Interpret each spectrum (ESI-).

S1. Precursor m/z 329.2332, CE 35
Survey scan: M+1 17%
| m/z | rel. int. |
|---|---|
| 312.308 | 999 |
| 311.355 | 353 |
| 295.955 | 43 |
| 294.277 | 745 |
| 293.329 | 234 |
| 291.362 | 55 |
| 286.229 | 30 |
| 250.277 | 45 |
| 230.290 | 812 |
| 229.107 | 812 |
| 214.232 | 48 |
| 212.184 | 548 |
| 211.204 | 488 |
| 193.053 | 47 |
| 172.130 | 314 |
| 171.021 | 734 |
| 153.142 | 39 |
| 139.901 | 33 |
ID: Ion formula probably C18H33O5-. Some main peaks are unassigned, so the spectrum may be mixed. Retention time: 61.7 min.

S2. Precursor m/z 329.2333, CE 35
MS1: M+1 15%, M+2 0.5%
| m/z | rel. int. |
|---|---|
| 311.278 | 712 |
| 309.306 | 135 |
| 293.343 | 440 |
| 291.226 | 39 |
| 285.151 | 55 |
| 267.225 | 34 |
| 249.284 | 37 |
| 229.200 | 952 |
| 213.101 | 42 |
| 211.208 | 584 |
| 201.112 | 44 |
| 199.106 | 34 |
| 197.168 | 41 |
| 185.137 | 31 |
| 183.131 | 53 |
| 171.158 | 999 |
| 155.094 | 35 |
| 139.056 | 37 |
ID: Ion formula probably C18H33O5-. Some main peaks are unassigned, so the spectrum may be mixed. Retention time: 62.0 min.

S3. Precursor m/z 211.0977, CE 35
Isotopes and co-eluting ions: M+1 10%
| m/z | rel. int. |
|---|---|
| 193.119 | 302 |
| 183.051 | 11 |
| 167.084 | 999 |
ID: Ion formula probably C11H15O4-. This scan alone may not settle the call. Some main peaks are unassigned, so the spectrum may be mixed. Retention time: 61.4 min.

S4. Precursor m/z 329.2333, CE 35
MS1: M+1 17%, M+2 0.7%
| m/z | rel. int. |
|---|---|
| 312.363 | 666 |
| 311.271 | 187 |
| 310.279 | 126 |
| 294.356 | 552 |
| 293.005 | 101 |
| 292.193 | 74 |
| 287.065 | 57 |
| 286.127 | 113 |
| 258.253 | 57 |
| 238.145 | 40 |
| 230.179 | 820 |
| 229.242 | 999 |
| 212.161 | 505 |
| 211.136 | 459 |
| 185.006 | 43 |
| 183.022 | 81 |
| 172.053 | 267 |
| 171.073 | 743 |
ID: Ion formula probably C18H33O5-. This scan alone may not settle the call. Some main peaks are unassigned, so the spectrum may be mixed. Retention time: 62.1 min.

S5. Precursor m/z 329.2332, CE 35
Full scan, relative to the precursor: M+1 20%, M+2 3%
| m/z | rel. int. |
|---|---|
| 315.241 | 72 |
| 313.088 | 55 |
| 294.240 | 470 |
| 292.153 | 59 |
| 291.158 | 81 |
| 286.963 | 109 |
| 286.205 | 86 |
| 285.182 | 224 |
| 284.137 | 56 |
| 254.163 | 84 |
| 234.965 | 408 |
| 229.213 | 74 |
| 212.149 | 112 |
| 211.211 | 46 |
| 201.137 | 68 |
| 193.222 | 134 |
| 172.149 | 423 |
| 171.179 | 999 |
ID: Ion formula probably C18H33O5-. Some main peaks are unassigned, so the spectrum may be mixed. Retention time: 62.7 min.

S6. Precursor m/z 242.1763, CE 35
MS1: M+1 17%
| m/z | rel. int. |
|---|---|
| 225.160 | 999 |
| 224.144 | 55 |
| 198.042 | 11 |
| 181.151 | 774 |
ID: Ion formula probably C13H24NO3-. This scan alone may not settle the call. Some main peaks are unassigned, so the spectrum may be mixed. Retention time: 62.2 min.

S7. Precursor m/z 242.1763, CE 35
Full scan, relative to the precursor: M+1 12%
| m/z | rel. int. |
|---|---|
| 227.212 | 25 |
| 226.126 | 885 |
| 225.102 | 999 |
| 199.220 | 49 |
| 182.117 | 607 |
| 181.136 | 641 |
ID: Ion formula probably C13H24NO3-. This scan alone may not settle the call. Some main peaks are unassigned, so the spectrum may be mixed. Retention time: 62.4 min.

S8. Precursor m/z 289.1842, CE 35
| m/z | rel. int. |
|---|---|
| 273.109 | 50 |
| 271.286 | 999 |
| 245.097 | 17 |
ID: Ion formula probably C15H29O3S-. This scan alone may not settle the call. Some main peaks are unassigned, so the spectrum may be mixed. Retention time: 63.8 min.

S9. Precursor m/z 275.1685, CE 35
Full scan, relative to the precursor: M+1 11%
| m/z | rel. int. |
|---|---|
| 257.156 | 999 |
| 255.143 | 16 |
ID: Ion formula probably C14H27O3S-. Retention time: 64.6 min.

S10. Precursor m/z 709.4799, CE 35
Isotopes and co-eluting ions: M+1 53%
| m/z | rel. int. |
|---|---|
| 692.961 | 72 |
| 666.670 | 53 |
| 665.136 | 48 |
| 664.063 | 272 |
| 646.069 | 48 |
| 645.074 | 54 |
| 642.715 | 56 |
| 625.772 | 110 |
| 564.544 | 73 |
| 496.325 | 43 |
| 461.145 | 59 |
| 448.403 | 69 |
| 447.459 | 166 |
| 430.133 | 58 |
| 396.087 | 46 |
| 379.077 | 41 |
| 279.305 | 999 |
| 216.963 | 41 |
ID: [M-H]- of C40H71O8P; a weak lead is CCCCCC=CCC=CCCCCCCCC(=O)OCC(COP(=O)(O)OC)OC(=O)CCCCCCCC=CCC=CCCCCC or something close to it. This scan alone may not settle the call. (p = 0.69). Retention time: 66.6 min.
Possible structures for C40H71O8P [M-H]- (probability): CCCCC=CCC=CCCCCCCCC(=O)OCC(COP(=O)(O)OCC)OC(=O)CCCCCCCC=CCC=CCCCCC: 0.06; CCCCCC=CCC=CCCCCCCCC(=O)OCC(COP(=O)(O)OC)OC(=O)CCCCCCCC=CCC=CCCCCC: 0.04; something else: 0.90

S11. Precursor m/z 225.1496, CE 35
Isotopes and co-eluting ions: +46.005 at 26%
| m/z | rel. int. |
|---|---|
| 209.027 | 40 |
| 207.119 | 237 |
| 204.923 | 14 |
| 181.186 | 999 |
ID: Ion formula probably C13H21O3-. Some main peaks are unassigned, so the spectrum may be mixed. Retention time: 62.3 min.

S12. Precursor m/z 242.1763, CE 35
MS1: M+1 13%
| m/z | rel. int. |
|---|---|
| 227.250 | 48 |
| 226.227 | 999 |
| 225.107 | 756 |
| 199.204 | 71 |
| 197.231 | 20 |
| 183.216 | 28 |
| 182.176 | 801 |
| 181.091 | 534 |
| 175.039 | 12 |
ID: Ion formula probably C13H24NO3-. This scan alone may not settle the call. Some main peaks are unassigned, so the spectrum may be mixed. Retention time: 62.3 min.

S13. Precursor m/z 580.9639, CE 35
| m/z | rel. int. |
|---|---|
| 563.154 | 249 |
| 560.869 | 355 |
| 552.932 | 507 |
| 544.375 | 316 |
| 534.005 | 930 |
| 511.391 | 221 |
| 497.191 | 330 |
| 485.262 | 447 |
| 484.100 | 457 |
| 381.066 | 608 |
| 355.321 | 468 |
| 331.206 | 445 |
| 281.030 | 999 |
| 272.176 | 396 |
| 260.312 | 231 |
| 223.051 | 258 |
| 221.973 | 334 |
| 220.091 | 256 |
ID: Precursor loses C2H4 to 552.932. No formula scored well. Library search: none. The spectrum may be mixed. Retention time: 66.0 min.

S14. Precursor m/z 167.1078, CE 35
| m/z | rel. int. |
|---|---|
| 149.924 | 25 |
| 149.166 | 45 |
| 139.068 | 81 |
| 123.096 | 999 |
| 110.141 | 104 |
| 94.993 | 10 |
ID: Ion formula probably C10H15O2-. Some main peaks are unassigned, so the spectrum may be mixed. Retention time: 61.3 min.

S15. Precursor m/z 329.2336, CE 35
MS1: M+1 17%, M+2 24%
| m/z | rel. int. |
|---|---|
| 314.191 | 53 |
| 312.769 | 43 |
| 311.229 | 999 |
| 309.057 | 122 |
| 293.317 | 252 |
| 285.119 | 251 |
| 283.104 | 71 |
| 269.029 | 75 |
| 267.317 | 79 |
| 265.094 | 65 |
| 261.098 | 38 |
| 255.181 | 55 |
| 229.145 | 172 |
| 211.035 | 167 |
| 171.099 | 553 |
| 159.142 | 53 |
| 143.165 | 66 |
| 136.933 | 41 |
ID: C18H33O5-; most likely C18H34O5 as [M-H]-. No structure assigned. Some main peaks are unassigned, so the spectrum may be mixed. Retention time: 62.9 min.

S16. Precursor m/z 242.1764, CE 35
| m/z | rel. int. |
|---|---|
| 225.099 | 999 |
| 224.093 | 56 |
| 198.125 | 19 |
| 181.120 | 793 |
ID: Ion formula probably C13H24NO3-. This scan alone may not settle the call. Some main peaks are unassigned, so the spectrum may be mixed. Retention time: 62.1 min.

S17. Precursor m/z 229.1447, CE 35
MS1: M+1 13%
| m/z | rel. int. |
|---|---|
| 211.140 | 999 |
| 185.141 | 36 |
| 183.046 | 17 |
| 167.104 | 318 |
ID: C12H21O4-; most likely C12H22O4 as [M-H]-. No structure assigned. Some main peaks are unassigned, so the spectrum may be mixed. Retention time: 65.5 min.

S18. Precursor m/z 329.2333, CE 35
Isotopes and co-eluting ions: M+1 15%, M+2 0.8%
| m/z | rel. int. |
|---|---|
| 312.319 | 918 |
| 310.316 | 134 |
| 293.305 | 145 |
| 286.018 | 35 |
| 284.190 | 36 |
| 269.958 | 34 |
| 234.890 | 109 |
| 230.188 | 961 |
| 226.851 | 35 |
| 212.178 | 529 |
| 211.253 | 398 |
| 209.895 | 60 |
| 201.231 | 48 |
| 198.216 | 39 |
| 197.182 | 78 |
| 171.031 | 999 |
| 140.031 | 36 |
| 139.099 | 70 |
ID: Ion formula probably C18H33O5-. This scan alone may not settle the call. Retention time: 62.1 min.

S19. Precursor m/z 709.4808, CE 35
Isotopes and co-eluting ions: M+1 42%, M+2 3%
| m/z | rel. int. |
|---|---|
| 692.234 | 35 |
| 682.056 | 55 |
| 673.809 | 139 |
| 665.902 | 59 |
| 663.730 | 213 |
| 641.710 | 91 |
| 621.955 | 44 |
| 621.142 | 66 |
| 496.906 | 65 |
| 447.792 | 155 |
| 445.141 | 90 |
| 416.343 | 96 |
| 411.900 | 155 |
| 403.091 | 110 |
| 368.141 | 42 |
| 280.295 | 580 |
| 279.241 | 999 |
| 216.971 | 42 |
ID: Ion formula probably C40H70O8P-. This scan alone may not settle the call. Some main peaks are unassigned, so the spectrum may be mixed. Retention time: 66.7 min.

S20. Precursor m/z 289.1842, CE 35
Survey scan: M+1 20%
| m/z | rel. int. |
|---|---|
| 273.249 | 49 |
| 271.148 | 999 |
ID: Ion formula probably C15H29O3S-. This scan alone may not settle the call. Some main peaks are unassigned, so the spectrum may be mixed. Retention time: 63.9 min.

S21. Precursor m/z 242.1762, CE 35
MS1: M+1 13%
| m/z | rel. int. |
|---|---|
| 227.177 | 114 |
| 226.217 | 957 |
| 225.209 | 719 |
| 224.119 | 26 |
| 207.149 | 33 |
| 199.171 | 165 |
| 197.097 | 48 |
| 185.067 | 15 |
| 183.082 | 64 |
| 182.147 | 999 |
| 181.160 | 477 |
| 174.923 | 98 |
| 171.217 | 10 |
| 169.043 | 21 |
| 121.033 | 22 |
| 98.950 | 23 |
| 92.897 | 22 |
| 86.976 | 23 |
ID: Precursor loses HNCO to 199.171. Ion formula probably C13H24NO3-. This scan alone may not settle the call. Some main peaks are unassigned, so the spectrum may be mixed. Retention time: 62.8 min.

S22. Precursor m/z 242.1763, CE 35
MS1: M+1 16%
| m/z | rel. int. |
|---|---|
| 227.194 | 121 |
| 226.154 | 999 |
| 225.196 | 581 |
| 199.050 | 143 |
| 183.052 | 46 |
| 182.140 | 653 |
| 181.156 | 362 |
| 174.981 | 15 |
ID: Ion formula probably C13H24NO3-. This scan alone may not settle the call. Some main peaks are unassigned, so the spectrum may be mixed. Retention time: 62.2 min.

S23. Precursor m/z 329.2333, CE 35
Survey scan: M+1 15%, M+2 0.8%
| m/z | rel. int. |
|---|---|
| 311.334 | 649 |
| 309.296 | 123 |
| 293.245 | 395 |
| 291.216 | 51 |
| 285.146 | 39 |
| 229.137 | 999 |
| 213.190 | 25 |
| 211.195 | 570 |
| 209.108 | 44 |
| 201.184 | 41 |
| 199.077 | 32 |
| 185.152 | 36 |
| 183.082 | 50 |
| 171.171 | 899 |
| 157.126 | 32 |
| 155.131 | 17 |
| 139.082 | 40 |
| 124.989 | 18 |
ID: Ion formula probably C18H33O5-. This scan alone may not settle the call. Some main peaks are unassigned, so the spectrum may be mixed. Retention time: 62.0 min.

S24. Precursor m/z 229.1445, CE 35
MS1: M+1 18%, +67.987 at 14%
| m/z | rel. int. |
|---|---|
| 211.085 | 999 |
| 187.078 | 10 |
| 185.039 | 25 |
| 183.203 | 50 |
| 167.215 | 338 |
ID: Ion formula probably C12H21O4-. Some main peaks are unassigned, so the spectrum may be mixed. Retention time: 65.6 min.

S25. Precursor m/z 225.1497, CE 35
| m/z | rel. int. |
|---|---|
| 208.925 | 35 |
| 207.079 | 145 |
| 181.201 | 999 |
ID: Ion formula probably C13H21O3-. Some main peaks are unassigned, so the spectrum may be mixed. Retention time: 62.4 min.

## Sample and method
Mass spectrometer: LTQ-FT (Thermo Fisher Scientific)
Run details: blank or medium control
Project: LC-MS analysis of parsley
